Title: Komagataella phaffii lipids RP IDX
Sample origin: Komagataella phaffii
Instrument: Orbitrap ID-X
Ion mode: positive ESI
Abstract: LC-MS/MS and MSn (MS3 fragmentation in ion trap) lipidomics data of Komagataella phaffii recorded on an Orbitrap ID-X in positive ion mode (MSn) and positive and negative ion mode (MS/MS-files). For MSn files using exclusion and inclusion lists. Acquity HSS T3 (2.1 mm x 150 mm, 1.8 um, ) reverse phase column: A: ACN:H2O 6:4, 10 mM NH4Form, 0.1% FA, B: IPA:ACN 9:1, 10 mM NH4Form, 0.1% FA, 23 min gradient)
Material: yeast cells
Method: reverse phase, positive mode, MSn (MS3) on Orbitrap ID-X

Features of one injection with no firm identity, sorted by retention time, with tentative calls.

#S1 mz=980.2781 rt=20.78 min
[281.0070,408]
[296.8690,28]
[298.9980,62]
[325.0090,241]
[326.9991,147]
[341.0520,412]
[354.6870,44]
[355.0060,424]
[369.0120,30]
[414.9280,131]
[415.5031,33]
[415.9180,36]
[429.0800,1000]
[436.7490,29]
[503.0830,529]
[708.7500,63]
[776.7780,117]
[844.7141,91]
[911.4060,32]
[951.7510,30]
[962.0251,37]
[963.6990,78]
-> Reads as siloxane background ion. A better scan would help confirm this.

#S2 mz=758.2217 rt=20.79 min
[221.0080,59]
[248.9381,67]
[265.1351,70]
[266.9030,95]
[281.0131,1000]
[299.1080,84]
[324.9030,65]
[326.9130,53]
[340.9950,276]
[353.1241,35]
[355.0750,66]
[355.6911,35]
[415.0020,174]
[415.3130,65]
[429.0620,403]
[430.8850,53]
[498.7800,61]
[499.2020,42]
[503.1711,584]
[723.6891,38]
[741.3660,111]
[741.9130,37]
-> Reads as siloxane background ion. A better scan would help confirm this.

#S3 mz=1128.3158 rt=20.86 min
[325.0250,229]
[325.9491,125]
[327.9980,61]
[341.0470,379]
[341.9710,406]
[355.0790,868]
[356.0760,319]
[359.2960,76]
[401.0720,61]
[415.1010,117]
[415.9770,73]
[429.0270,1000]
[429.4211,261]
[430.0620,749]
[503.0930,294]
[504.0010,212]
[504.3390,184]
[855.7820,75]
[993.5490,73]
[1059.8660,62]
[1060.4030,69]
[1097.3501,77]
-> Reads as siloxane background ion. A better scan would help confirm this.

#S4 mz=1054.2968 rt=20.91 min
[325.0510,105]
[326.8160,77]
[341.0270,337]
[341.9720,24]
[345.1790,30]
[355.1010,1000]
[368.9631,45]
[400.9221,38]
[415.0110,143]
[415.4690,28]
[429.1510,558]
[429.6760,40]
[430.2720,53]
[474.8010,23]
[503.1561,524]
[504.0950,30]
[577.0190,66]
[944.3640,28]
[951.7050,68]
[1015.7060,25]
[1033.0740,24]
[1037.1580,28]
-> Reads as siloxane background ion. A better scan would help confirm this.

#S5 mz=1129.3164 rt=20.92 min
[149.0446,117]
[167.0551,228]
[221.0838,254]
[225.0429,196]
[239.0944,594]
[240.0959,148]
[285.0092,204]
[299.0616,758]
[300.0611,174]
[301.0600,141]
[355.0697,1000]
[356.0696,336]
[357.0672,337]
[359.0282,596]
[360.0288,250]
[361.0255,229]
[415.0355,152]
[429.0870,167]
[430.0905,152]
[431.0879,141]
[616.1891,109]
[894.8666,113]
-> Reads as siloxane background ion.

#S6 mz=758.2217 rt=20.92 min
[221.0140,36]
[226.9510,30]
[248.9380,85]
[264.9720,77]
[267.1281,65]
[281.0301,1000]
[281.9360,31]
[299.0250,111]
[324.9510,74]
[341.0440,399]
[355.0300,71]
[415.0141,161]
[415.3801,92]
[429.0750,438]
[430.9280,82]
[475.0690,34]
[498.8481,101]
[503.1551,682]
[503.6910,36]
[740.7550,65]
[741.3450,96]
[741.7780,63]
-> Reads as siloxane background ion. A better scan would help confirm this.

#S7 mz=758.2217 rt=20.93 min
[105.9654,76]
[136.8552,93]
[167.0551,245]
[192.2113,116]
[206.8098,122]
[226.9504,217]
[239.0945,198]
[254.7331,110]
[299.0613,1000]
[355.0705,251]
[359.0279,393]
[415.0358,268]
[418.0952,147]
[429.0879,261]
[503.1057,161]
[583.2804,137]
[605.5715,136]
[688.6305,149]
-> Reads as siloxane background ion. A better scan would help confirm this.

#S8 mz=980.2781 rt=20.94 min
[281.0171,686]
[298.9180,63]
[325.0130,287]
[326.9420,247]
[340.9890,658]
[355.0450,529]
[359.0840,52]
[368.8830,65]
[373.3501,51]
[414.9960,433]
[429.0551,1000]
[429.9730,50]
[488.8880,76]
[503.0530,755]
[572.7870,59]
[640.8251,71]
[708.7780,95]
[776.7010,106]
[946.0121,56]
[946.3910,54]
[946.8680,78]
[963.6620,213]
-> Reads as siloxane background ion. A better scan would help confirm this.

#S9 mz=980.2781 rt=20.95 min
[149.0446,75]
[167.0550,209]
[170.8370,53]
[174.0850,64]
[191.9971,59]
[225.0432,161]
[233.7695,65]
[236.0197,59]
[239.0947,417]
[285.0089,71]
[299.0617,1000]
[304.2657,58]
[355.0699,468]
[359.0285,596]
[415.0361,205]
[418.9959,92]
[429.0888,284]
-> Reads as siloxane background ion.

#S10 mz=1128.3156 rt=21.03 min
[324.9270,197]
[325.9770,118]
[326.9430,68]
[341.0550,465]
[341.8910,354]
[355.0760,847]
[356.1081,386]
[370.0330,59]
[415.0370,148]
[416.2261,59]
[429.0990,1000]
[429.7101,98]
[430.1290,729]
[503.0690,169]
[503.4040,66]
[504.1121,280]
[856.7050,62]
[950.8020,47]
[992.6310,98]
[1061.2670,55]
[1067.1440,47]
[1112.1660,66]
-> Reads as siloxane background ion. A better scan would help confirm this.

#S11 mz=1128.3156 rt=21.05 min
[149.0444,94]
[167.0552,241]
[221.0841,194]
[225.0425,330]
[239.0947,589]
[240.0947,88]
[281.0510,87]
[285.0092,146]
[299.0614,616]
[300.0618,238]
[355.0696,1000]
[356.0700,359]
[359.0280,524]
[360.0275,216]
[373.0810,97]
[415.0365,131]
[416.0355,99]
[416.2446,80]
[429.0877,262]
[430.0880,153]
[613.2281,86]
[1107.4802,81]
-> Reads as siloxane background ion.

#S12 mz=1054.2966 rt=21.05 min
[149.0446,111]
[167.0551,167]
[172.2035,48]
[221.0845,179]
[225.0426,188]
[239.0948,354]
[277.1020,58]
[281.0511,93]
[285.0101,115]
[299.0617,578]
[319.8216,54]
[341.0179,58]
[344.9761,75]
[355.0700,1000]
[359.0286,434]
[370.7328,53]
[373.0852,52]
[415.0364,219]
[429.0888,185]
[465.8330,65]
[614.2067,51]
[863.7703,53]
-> Reads as siloxane background ion.

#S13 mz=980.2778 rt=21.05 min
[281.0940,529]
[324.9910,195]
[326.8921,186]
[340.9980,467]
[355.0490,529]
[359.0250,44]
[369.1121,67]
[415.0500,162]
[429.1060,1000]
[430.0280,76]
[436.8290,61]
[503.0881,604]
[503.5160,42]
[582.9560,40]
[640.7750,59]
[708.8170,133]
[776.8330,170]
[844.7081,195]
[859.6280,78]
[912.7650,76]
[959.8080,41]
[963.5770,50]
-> Reads as siloxane background ion. A better scan would help confirm this.

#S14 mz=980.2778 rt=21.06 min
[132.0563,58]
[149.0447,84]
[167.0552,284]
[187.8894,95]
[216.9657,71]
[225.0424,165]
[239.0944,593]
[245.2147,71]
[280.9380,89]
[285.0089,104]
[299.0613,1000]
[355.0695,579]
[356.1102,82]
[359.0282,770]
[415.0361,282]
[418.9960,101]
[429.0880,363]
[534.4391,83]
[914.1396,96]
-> Reads as siloxane background ion.

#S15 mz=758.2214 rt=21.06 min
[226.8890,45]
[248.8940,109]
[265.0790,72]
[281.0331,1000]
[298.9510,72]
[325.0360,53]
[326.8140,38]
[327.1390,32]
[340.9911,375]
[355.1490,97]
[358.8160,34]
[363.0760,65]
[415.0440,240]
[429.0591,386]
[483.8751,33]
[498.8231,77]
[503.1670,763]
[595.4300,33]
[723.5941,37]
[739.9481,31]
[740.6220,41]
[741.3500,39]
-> Reads as siloxane background ion. A better scan would help confirm this.

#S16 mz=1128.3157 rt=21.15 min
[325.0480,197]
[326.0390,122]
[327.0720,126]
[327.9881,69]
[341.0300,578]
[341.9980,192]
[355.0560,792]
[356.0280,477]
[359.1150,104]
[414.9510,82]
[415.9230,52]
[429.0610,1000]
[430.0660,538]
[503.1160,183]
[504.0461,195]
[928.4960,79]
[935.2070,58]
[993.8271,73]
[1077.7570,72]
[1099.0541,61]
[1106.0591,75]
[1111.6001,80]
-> Reads as siloxane background ion. A better scan would help confirm this.

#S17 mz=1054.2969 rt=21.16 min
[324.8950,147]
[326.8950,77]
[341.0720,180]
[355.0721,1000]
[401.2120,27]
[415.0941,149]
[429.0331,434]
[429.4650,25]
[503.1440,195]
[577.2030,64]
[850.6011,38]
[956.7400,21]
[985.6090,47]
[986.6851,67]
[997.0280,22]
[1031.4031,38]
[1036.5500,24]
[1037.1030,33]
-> Reads as siloxane background ion. A better scan would help confirm this.

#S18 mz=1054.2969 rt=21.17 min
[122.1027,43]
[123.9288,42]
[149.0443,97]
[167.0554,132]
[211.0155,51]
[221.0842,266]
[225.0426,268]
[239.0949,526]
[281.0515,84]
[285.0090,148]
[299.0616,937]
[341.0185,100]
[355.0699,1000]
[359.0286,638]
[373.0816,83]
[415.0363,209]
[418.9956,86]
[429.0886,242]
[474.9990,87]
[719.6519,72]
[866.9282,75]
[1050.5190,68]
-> Reads as siloxane background ion.

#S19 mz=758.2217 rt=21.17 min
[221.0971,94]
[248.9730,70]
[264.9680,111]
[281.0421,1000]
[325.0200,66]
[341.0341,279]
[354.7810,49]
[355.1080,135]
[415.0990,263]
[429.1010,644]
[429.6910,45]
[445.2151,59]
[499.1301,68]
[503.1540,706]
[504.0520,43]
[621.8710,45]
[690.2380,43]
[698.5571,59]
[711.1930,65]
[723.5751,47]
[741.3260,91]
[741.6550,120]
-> Reads as siloxane background ion. A better scan would help confirm this.

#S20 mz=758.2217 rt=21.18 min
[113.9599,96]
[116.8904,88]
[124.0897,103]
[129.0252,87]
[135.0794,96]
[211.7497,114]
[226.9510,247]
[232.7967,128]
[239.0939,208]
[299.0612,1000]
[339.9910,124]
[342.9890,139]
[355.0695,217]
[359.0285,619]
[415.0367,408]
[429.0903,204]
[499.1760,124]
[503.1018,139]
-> Reads as siloxane background ion. A better scan would help confirm this.

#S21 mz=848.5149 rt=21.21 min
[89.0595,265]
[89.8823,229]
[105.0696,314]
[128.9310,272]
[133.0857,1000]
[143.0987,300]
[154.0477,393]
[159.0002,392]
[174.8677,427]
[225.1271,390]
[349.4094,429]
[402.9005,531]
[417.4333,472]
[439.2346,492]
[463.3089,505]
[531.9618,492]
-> Low-mass fragments fit 133.0857 C6H13O3+, 105.0696 C8H9+, 89.0595 C4H9O2+. Often a marker: 133.0857 (polyethylene glycol unit), 89.0595 (polyethylene glycol unit); isomers are possible.

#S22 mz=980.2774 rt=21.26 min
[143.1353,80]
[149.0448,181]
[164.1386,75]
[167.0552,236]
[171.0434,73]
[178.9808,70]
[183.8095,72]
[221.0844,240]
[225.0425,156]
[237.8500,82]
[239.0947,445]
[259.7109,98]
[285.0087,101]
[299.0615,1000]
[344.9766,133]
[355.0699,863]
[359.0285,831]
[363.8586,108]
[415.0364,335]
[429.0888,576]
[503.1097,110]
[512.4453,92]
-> Reads as siloxane background ion.
